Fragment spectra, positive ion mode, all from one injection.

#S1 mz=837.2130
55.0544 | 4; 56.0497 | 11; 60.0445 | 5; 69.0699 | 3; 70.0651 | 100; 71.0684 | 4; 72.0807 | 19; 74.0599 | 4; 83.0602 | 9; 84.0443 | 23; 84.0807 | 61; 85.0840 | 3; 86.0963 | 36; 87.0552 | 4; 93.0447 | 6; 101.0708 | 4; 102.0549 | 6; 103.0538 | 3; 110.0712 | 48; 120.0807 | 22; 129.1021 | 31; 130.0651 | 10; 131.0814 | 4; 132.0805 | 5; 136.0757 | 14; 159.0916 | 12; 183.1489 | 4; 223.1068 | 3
By mass alone: 110.0712 C5H8N3+, 86.0963 C5H12N+, 84.0807 C5H10N+, 84.0443 C4H6NO+, 70.0651 C4H8N+. Eluted at 4.8 min.

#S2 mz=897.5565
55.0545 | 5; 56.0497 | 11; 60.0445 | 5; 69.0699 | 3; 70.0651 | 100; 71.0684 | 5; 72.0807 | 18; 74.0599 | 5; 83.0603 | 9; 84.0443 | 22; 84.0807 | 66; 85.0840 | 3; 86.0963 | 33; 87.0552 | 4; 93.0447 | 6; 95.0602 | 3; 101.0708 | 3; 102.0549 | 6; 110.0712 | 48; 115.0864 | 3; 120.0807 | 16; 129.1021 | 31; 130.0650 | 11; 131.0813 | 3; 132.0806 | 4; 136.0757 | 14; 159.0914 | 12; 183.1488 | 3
By mass alone: 110.0712 C5H8N3+, 86.0963 C5H12N+, 84.0807 C5H10N+, 84.0443 C4H6NO+, 70.0651 C4H8N+. Eluted at 4.8 min.

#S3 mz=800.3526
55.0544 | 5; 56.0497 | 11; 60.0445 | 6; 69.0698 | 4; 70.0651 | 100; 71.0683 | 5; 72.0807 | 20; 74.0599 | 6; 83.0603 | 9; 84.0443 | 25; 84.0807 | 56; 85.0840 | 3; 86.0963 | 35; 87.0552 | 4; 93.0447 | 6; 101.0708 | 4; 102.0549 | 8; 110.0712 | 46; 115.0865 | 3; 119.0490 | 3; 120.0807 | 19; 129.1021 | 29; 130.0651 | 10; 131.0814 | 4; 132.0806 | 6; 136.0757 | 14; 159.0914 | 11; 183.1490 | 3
By mass alone: 110.0712 C5H8N3+, 86.0963 C5H12N+, 84.0807 C5H10N+, 84.0443 C4H6NO+, 70.0651 C4H8N+. Eluted at 4.8 min.

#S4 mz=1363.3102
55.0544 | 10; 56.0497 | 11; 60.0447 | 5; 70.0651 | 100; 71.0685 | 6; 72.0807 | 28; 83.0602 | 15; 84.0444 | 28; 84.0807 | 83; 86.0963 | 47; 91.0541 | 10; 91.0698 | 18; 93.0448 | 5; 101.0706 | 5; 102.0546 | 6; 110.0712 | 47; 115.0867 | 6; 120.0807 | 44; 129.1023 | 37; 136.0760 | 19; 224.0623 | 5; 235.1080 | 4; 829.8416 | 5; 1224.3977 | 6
By mass alone: 110.0712 C5H8N3+, 86.0963 C5H12N+, 84.0807 C5H10N+, 72.0807 C4H10N+, 70.0651 C4H8N+. Eluted at 4.9 min.

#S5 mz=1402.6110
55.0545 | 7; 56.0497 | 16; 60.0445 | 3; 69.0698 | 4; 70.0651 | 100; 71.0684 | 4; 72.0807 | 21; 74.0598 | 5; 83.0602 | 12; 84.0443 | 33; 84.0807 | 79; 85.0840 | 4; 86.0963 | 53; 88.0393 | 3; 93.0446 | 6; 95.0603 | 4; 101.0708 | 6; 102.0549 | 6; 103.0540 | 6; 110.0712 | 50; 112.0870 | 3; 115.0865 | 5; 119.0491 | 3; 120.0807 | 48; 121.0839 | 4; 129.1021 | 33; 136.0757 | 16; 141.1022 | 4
By mass alone: 110.0712 C5H8N3+, 86.0963 C5H12N+, 84.0807 C5H10N+, 84.0443 C4H6NO+, 70.0651 C4H8N+. Eluted at 4.9 min.

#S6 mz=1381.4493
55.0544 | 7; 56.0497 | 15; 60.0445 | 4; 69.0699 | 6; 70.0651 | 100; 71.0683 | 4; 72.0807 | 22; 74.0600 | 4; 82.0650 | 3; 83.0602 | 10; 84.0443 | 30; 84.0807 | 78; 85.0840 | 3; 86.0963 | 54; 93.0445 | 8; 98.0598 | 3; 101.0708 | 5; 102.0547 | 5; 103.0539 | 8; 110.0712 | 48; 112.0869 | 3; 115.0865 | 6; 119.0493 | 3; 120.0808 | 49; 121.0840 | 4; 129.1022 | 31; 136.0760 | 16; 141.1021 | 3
By mass alone: 110.0712 C5H8N3+, 86.0963 C5H12N+, 84.0807 C5H10N+, 84.0443 C4H6NO+, 70.0651 C4H8N+. Eluted at 4.8 min.

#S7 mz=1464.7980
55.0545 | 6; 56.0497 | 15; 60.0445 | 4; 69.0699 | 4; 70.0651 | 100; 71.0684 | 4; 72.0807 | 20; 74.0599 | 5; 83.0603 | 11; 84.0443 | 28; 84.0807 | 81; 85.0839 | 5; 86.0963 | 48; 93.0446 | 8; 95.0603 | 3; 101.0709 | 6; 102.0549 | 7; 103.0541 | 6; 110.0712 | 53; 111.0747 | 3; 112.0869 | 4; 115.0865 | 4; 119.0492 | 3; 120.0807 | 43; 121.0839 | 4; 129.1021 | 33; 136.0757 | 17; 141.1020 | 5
By mass alone: 110.0712 C5H8N3+, 86.0963 C5H12N+, 84.0807 C5H10N+, 84.0443 C4H6NO+, 70.0651 C4H8N+. Eluted at 4.9 min.

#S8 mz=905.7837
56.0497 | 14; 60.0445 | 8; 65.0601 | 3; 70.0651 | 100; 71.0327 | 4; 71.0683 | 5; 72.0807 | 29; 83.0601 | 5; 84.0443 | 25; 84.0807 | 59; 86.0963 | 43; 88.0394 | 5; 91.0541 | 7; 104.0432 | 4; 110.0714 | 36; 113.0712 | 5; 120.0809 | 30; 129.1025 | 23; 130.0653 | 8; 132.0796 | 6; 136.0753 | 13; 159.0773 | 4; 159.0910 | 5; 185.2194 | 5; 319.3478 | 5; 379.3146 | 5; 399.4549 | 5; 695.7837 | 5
By mass alone: 110.0714 C5H8N3+, 86.0963 C5H12N+, 84.0807 C5H10N+, 72.0807 C4H10N+, 70.0651 C4H8N+. Eluted at 4.8 min.

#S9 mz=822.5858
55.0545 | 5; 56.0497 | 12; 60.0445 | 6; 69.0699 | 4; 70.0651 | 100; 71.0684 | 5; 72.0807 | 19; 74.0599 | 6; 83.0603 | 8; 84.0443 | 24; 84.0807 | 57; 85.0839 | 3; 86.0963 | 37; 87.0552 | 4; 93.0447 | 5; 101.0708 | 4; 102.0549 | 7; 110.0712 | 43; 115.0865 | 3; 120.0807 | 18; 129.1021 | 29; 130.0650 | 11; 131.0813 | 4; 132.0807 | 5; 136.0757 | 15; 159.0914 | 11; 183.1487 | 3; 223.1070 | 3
By mass alone: 110.0712 C5H8N3+, 86.0963 C5H12N+, 84.0807 C5H10N+, 84.0443 C4H6NO+, 70.0651 C4H8N+. Eluted at 4.8 min.

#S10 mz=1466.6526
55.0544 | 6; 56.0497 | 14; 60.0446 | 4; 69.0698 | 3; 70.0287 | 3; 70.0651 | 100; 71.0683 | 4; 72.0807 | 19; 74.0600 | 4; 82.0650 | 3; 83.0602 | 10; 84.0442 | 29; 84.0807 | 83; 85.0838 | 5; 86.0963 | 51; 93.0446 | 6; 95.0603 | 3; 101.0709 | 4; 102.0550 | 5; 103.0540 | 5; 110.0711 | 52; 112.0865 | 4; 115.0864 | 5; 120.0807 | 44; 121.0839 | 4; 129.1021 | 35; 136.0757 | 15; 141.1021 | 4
By mass alone: 110.0711 C5H8N3+, 86.0963 C5H12N+, 84.0807 C5H10N+, 84.0442 C4H6NO+, 70.0651 C4H8N+. Eluted at 4.9 min.

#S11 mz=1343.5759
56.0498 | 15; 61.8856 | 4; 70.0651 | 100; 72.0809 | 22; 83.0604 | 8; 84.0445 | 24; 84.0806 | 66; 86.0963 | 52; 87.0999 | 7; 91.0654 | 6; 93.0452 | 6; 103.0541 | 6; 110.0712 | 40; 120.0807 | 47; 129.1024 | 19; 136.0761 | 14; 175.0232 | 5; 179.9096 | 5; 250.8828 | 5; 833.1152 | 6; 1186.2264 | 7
By mass alone: 110.0712 C5H8N3+, 86.0963 C5H12N+, 84.0806 C5H10N+, 84.0445 C4H6NO+, 70.0651 C4H8N+. Eluted at 4.9 min.

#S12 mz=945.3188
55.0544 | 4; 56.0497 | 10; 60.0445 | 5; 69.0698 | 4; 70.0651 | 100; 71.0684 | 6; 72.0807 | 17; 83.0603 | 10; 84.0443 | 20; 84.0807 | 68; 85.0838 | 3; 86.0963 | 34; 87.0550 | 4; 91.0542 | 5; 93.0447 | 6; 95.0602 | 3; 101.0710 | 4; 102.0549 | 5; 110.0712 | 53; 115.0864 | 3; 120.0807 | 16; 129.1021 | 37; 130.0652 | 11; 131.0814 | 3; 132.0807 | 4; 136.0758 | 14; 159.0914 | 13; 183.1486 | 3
By mass alone: 110.0712 C5H8N3+, 86.0963 C5H12N+, 84.0807 C5H10N+, 84.0443 C4H6NO+, 70.0651 C4H8N+. Eluted at 4.9 min.

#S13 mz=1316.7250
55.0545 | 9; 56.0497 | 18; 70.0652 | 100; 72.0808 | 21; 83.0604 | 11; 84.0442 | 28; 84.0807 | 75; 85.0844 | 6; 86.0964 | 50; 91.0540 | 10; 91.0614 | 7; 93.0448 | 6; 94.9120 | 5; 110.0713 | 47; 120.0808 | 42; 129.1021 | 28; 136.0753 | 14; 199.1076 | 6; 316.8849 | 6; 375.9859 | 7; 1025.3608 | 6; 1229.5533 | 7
By mass alone: 110.0713 C5H8N3+, 86.0964 C5H12N+, 84.0807 C5H10N+, 84.0442 C4H6NO+, 70.0652 C4H8N+. Eluted at 4.8 min.

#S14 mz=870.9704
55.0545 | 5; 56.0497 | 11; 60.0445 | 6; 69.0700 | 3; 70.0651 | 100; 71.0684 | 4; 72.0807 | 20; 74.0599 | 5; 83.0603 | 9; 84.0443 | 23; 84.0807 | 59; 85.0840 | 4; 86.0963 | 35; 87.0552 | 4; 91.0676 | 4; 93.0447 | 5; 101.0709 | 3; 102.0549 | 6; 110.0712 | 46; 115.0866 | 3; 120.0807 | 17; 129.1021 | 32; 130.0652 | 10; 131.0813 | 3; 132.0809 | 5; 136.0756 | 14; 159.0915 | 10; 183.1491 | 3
By mass alone: 110.0712 C5H8N3+, 86.0963 C5H12N+, 84.0807 C5H10N+, 84.0443 C4H6NO+, 70.0651 C4H8N+. Eluted at 4.9 min.

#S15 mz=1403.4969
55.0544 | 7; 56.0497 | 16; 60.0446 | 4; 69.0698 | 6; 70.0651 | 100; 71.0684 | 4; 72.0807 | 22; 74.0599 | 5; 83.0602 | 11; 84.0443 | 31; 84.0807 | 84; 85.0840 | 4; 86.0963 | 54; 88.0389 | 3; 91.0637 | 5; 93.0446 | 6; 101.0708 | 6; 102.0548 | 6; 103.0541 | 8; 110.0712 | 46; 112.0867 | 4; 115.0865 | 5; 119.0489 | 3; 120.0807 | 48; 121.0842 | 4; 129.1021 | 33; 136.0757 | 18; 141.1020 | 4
By mass alone: 110.0712 C5H8N3+, 86.0963 C5H12N+, 84.0807 C5H10N+, 84.0443 C4H6NO+, 70.0651 C4H8N+. Eluted at 4.9 min.

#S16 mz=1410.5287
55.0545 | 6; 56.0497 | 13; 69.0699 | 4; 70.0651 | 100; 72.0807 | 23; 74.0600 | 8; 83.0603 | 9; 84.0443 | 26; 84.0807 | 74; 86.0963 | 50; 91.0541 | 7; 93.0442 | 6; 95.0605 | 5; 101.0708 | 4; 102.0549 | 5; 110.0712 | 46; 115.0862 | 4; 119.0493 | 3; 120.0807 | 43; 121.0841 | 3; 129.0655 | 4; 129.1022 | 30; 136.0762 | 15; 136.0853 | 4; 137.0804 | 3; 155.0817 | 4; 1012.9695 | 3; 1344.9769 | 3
By mass alone: 110.0712 C5H8N3+, 86.0963 C5H12N+, 84.0807 C5H10N+, 84.0443 C4H6NO+, 70.0651 C4H8N+. Eluted at 4.9 min.

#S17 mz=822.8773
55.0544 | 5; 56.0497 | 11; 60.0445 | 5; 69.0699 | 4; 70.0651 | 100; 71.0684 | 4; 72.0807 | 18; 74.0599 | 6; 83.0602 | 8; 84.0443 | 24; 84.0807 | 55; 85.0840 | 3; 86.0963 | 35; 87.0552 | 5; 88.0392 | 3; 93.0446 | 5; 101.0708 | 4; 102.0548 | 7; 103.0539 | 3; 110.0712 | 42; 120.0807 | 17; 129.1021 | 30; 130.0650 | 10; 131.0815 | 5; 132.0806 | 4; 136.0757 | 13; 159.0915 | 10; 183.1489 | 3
By mass alone: 110.0712 C5H8N3+, 86.0963 C5H12N+, 84.0807 C5H10N+, 84.0443 C4H6NO+, 70.0651 C4H8N+. Eluted at 4.8 min.

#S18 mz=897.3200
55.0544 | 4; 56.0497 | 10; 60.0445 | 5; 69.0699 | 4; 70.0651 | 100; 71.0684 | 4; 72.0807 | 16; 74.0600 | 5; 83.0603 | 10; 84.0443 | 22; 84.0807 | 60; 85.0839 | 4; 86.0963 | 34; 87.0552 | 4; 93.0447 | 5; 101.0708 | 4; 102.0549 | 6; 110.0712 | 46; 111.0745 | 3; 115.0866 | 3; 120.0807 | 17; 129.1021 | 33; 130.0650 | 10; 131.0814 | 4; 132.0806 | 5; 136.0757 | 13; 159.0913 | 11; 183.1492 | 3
By mass alone: 110.0712 C5H8N3+, 86.0963 C5H12N+, 84.0807 C5H10N+, 84.0443 C4H6NO+, 70.0651 C4H8N+. Eluted at 4.8 min.

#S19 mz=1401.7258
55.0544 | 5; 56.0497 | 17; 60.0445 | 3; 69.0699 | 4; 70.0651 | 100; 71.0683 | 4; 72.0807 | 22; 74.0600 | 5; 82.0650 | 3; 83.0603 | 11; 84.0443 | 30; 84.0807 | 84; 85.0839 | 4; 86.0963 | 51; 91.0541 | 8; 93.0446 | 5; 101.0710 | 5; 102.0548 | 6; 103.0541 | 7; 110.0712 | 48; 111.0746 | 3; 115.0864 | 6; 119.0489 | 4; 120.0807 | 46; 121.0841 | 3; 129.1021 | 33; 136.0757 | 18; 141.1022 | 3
By mass alone: 110.0712 C5H8N3+, 86.0963 C5H12N+, 84.0807 C5H10N+, 84.0443 C4H6NO+, 70.0651 C4H8N+. Eluted at 4.9 min.

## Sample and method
Organism or sample type: Mus musculus
Acquired on: Q Exactive
Preparation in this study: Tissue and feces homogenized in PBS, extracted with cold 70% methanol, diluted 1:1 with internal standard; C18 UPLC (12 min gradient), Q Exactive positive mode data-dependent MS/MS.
Material: liver
Extract: 70% methanol
Project: BAAT knockout mouse metabolome
